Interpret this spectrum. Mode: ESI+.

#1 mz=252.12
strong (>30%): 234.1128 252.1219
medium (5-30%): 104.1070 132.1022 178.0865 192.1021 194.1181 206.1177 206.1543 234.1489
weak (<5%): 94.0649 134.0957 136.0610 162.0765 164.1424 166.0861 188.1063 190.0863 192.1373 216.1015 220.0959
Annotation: Small ions: 132.1022 C6H14NO2+, 104.1070 C5H14NO+, 94.0649 C6H8N+. It comes off at 0.7 min.

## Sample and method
Source given for the study: environmental samples
Mass spectrometer: Q Exactive
Method: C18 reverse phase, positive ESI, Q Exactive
Latitude and longitude as deposited: 34.85 N, 121.53 W
Extract: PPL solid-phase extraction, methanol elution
Material: seawater dissolved organic matter
Study: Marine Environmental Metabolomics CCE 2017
